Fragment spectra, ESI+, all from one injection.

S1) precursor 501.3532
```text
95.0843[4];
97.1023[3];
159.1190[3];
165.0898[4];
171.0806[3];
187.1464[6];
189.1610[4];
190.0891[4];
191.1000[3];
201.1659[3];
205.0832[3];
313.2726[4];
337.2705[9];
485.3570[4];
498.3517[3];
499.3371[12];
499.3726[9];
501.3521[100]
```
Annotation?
Ion formula probably C29H50NaO5+. Retention 383 s.

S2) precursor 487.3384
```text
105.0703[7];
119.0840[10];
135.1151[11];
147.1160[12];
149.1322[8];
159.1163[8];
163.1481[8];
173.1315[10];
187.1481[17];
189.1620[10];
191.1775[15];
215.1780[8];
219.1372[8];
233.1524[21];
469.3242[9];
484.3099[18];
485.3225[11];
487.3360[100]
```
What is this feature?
By mass alone: 173.1315 C13H17+, 163.1481 C12H19+, 159.1163 C12H15+, 149.1322 C11H17+, 147.1160 C11H15+. No confident formula. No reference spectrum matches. Retention 376 s.

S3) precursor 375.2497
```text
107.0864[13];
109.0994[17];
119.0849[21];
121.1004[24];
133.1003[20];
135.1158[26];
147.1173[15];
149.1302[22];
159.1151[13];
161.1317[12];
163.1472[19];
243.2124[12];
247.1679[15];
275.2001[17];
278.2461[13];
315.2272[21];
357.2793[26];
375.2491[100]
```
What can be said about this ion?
Ion formula probably C21H36NaO4+. (p = 0.54). Retention 373 s.
Peaks: 119.0849: C9H11+; 121.1004: C9H13+; 133.1003: C10H13+; 135.1158: C10H15+; 147.1173: C11H15+; 161.1317: C12H17+; 163.1472: C12H19+; 247.1679: C16H23O2+; 275.2001: C18H27O2+; 315.2272: C19H32NaO2+; 375.2491: C21H36NaO4+ (precursor)

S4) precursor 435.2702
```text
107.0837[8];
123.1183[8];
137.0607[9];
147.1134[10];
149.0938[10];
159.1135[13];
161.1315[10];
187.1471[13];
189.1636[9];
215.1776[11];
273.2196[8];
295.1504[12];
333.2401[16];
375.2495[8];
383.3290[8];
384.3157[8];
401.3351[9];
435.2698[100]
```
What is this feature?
Ion formula probably C23H40NaO6+. (p = 0.55). Retention 371 s.
Peaks: 149.0938: C8H14NaO+; 161.1315: C12H17+; 187.1471: C14H19+; 189.1636: C14H21+; 273.2196: C19H29O+; 295.1504: C14H24NaO5+; 375.2495: C21H36NaO4+; 435.2698: C23H40NaO6+ (precursor)

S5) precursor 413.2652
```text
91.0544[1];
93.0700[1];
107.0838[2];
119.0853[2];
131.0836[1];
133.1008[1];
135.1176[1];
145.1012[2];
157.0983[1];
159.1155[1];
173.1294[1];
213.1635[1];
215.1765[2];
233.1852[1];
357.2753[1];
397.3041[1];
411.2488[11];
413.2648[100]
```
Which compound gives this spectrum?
Ion C24H38NaO4+, likely [M+Na]+ of C24H38O4; structure open. Retention 344 s.

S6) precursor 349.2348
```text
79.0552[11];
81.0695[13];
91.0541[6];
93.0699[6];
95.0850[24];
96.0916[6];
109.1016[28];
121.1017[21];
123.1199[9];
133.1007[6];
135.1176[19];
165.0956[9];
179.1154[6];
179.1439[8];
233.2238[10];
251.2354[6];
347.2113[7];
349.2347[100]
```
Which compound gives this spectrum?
Composition C19H34NaO4+; not identified further. This ion alone may not settle the call. Retention 390 s.

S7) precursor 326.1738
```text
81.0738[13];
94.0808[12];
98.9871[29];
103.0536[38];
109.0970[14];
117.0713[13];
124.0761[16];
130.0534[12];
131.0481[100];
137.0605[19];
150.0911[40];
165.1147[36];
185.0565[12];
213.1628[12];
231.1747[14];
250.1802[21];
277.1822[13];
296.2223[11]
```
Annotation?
Ion C20H24NO3+, likely [M+H]+ of C20H23NO3; structure open. Retention 374 s.

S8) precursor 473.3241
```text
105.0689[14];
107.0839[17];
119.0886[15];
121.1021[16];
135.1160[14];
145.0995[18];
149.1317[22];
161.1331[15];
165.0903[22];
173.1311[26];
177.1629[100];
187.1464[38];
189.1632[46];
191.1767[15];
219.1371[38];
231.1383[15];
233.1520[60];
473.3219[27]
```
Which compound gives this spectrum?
Ion formula probably C29H45O5+. (p = 0.59). Retention 358 s.
Peaks: 105.0689: C8H9+; 135.1160: C10H15+; 149.1317: C11H17+; 165.0903: C10H13O2+; 173.1311: C13H17+; 177.1629: C13H21+; 189.1632: C14H21+; 219.1371: C14H19O2+; 233.1520: C15H21O2+; 473.3219: C29H45O5+ (precursor)

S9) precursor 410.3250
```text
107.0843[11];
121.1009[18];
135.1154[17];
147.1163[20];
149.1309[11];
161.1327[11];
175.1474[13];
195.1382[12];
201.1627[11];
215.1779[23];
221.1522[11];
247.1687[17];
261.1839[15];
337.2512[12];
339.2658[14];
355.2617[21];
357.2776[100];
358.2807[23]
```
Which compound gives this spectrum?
[M+NH4]+ of C24H40O4; probably ChenoDeoxyCholic acid, CC(CCC(=O)O)C1CCC2C3C(O)CC4CC(O)CCC4(C)C3CCC12C or a near isomer. Likely class: Steroids and steroid derivatives. (p = 0.80). Retention 364 s.
Peaks: 107.0843: C8H11+; 121.1009: C9H13+; 135.1154: C10H15+; 147.1163: C11H15+; 161.1327: C12H17+; 175.1474: C13H19+; 195.1382: C12H19O2+; 201.1627: C15H21+; 215.1779: C16H23+; 221.1522: C14H21O2+; 339.2658: C24H35O+; 357.2776: C24H37O2+
Ranked candidates for C24H40O4 [M+NH4]+: Deoxycholic acid, CC(CCC(=O)O)C1CCC2C3CCC4CC(O)CCC4(C)C3CC(O)C12C: 30%; ChenoDeoxyCholic acid, CC(CCC(=O)O)C1CCC2C3C(O)CC4CC(O)CCC4(C)C3CCC12C: 9%; Hyodeoxycholic acid, CC(CCC(=O)O)C1CCC2C3CC(O)C4CC(O)CCC4(C)C3CCC12C: 9%; CC(CCC(=O)O)C1CCC2C3CCC4CC(O)CCC4(C)C3C(O)CC12C: 5%; something else: 47%

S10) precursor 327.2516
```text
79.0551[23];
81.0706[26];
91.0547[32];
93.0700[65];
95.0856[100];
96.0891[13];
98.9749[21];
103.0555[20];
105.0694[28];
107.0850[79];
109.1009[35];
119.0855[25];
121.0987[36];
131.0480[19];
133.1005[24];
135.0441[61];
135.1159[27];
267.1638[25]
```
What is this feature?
Ion C19H35O4+, likely [M+H]+ of C19H34O4; structure open. Likely class: Fatty Acyls. (p = 0.77). Retention 390 s.
Peaks: 91.0547: C7H7+; 93.0700: C7H9+; 95.0856: C7H11+; 105.0694: C8H9+; 107.0850: C8H11+; 109.1009: C8H13+; 119.0855: C9H11+; 131.0480: C9H7O+; 133.1005: C10H13+; 135.0441: C8H7O2+; 135.1159: C10H15+
Ranked candidates for C19H34O4 [M+H]+: Avocadyne Acetate, C#CCCCCCCCCCCCC(O)CC(O)COC(C)=O: 30%; 1,2-dihydroxyheptadec-16-yn-4-yl acetate, C#CCCCCCCCCCCCC(CC(O)CO)OC(C)=O: 5%; something else: 65%

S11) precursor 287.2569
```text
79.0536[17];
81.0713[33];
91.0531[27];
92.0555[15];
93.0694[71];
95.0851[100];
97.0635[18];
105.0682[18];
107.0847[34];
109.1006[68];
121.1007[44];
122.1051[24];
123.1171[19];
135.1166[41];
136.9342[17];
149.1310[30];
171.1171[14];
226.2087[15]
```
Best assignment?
Ion formula probably C17H35O3+. (p = 0.80). Retention 393 s.
Peaks: 79.0536: C6H7+; 91.0531: C7H7+; 93.0694: C7H9+; 95.0851: C7H11+; 97.0635: C6H9O+; 107.0847: C8H11+; 109.1006: C8H13+; 121.1007: C9H13+; 123.1171: C9H15+; 135.1166: C10H15+; 149.1310: C11H17+
Ranked candidates for C17H34O3 [M+H]+: methyl 9-hydroxyhexadecanoate, CCCCCCCC(O)CCCCCCCC(=O)OC: 9%; 8-hydroxyheptadecanoic acid, CCCCCCCCCC(O)CCCCCCC(=O)O: 7%; 12-hydroxyheptadecanoic acid, CCCCCC(O)CCCCCCCCCCC(=O)O: 6%; methyl 11-hydroxyhexadecanoate, CCCCCC(O)CCCCCCCCCC(=O)OC: 6%; something else: 72%

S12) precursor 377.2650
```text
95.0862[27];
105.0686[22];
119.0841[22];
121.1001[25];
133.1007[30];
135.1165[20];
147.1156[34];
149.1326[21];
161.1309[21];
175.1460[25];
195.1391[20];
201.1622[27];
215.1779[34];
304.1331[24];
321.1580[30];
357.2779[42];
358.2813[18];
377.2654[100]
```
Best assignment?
By mass alone: 149.1326 C11H17+, 147.1156 C11H15+, 135.1165 C10H15+, 133.1007 C10H13+, 121.1001 C9H13+. No confident formula. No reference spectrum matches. Retention 370 s.

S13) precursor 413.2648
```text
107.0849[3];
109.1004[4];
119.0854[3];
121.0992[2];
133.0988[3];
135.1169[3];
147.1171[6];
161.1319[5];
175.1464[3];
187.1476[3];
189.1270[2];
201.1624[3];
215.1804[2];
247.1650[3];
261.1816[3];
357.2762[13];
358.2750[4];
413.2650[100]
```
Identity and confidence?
Ion C24H38NaO4+, likely [M+Na]+ of C24H38O4; structure open. Likely class: Steroids and steroid derivatives. (p = 0.71). Retention 340 s.
Peaks: 107.0849: C8H11+; 109.1004: C8H13+; 119.0854: C9H11+; 135.1169: C10H15+; 147.1171: C11H15+; 161.1319: C12H17+; 187.1476: C14H19+; 189.1270: C13H17O+; 201.1624: C15H21+; 247.1650: C14H24NaO2+; 261.1816: C15H26NaO2+; 413.2650: C24H38NaO4+ (precursor)
Ranked candidates for C24H38O4 [M+Na]+: Apocholic acid, CC(CCC(=O)O)C1CCC2=C3CCC4CC(O)CCC4(C)C3CC(O)C21C: 25%; 3beta,6beta-Dihydroxychol-4-en-24-oic Acid, CC(CCC(=O)O)C1CCC2C3CC(O)C4=CC(O)CCC4(C)C3CCC12C: 3%; something else: 72%

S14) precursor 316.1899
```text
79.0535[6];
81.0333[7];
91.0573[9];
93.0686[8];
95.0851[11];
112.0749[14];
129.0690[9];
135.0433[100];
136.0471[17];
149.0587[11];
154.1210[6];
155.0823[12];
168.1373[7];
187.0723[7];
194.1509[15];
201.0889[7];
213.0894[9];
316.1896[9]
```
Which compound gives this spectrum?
Ion C19H26NO3+, likely [M+H]+ of C19H25NO3; structure open. (p = 0.82). Retention 375 s.
Peaks: 79.0535: C6H7+; 81.0333: C5H5O+; 93.0686: C7H9+; 95.0851: C7H11+; 112.0749: C6H10NO+; 129.0690: C10H9+; 135.0433: C8H7O2+; 149.0587: C9H9O2+; 168.1373: C10H18NO+; 213.0894: C14H13O2+; 316.1896: C19H26NO3+ (precursor)
Ranked candidates for C19H25NO3 [M+H]+: piperettine, O=C(CCCCC=Cc1ccc2c(c1)OCO2)N1CCCCC1: 14%; something else: 86%

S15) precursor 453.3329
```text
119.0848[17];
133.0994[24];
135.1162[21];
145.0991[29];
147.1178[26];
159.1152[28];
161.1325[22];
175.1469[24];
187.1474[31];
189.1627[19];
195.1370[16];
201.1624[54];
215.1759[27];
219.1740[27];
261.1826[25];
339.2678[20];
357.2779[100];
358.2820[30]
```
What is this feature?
Ion formula probably C30H45O3+. The call may need more than this one scan. (p = 0.53). Retention 338 s.
Peaks: 119.0848: C9H11+; 135.1162: C10H15+; 161.1325: C12H17+; 175.1469: C13H19+; 187.1474: C14H19+; 189.1627: C14H21+; 195.1370: C12H19O2+; 201.1624: C15H21+; 219.1740: C15H23O+; 339.2678: C24H35O+; 357.2779: C24H37O2+

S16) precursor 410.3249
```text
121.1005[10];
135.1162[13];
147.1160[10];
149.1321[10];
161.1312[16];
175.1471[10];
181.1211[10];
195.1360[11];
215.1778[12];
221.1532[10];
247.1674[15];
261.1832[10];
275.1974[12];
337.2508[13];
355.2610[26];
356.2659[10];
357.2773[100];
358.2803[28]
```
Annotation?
[M+NH4]+ of C24H40O4; probably ChenoDeoxyCholic acid, CC(CCC(=O)O)C1CCC2C3C(O)CC4CC(O)CCC4(C)C3CCC12C or a near isomer. Likely class: Steroids and steroid derivatives. (p = 0.80). Retention 365 s.
Peaks: 121.1005: C9H13+; 135.1162: C10H15+; 147.1160: C11H15+; 149.1321: C11H17+; 161.1312: C12H17+; 175.1471: C13H19+; 181.1211: C11H17O2+; 215.1778: C16H23+; 221.1532: C14H21O2+; 357.2773: C24H37O2+
Ranked candidates for C24H40O4 [M+NH4]+: Deoxycholic acid, CC(CCC(=O)O)C1CCC2C3CCC4CC(O)CCC4(C)C3CC(O)C12C: 30%; ChenoDeoxyCholic acid, CC(CCC(=O)O)C1CCC2C3C(O)CC4CC(O)CCC4(C)C3CCC12C: 9%; Hyodeoxycholic acid, CC(CCC(=O)O)C1CCC2C3CC(O)C4CC(O)CCC4(C)C3CCC12C: 9%; CC(CCC(=O)O)C1CCC2C3CCC4CC(O)CCC4(C)C3C(O)CC12C: 5%; something else: 47%

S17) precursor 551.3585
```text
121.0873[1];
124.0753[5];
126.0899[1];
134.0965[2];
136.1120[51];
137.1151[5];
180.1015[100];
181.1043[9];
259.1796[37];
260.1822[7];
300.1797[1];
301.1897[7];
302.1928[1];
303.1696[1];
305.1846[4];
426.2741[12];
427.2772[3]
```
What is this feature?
By mass alone: 136.1120 C9H14N+, 124.0753 C7H10NO+. No confident formula. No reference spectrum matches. Retention 357 s.

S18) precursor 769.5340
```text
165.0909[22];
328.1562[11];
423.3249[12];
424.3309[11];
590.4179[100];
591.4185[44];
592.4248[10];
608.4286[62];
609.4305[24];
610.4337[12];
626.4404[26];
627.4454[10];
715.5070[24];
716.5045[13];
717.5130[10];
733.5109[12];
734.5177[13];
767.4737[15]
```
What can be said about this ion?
Precursor loses 2 H2O to 733.5109. By mass alone: 165.0909 C10H13O2+. No confident formula. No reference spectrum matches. Retention 383 s.

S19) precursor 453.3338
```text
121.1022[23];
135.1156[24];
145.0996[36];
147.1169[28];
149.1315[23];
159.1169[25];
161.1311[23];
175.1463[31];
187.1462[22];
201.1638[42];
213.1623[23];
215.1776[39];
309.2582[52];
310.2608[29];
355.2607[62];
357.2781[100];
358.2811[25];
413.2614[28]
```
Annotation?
By mass alone: 161.1311 C12H17+, 159.1169 C12H15+, 149.1315 C11H17+, 147.1169 C11H15+, 135.1156 C10H15+. No confident formula. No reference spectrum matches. Retention 339 s.

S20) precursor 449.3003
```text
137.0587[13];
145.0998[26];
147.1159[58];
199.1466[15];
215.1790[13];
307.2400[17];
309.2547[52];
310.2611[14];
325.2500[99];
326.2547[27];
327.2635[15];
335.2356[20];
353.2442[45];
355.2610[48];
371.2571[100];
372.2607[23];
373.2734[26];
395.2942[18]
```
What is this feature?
By mass alone: 147.1159 C11H15+. No confident formula. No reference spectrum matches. Retention 348 s.

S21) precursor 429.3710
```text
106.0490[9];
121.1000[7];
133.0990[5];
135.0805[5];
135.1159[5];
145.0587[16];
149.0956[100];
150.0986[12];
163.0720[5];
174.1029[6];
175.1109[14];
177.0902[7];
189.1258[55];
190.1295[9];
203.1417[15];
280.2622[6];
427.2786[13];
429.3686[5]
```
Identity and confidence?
Ion formula probably C29H49O2+. (p = 0.80). Retention 396 s.
Peaks: 121.1000: C9H13+; 135.0805: C9H11O+; 135.1159: C10H15+; 149.0956: C10H13O+; 175.1109: C12H15O+; 177.0902: C11H13O2+; 189.1258: C13H17O+; 203.1417: C14H19O+; 429.3686: C29H49O2+ (precursor)

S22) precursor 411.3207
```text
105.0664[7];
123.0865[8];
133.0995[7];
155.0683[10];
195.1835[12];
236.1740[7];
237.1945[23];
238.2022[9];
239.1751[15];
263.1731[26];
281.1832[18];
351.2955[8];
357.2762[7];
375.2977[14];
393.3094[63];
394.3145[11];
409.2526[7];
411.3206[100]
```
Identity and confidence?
Precursor loses H2O to 393.3094. No confident formula. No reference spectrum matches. Retention 357 s.

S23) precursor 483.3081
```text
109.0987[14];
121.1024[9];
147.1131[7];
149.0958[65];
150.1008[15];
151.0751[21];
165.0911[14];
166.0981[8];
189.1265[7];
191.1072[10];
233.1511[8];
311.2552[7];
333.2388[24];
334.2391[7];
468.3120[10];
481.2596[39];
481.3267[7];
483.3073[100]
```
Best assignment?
By mass alone: 165.0911 C10H13O2+, 149.0958 C10H13O+. No confident formula. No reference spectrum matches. Retention 376 s.

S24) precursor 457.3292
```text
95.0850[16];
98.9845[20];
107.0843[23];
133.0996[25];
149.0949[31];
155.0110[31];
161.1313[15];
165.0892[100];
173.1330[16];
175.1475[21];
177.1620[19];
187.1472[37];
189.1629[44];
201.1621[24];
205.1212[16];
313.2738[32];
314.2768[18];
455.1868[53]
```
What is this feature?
Ion formula probably C29H45O4+. Retention 388 s.

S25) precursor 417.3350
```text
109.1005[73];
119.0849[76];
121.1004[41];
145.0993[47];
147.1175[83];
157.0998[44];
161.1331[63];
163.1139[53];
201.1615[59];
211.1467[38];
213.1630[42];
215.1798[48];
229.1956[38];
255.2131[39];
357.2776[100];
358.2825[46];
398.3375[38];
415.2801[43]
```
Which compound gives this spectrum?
Composition C27H45O3+; not identified further. Retention 336 s.

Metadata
Sample origin: Homo sapiens
MS platform: maXis (Bruker Daltonics maXis series)
Preparation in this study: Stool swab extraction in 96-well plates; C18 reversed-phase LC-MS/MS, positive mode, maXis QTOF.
Dose: dilution factor 2
Material: human stool
Study: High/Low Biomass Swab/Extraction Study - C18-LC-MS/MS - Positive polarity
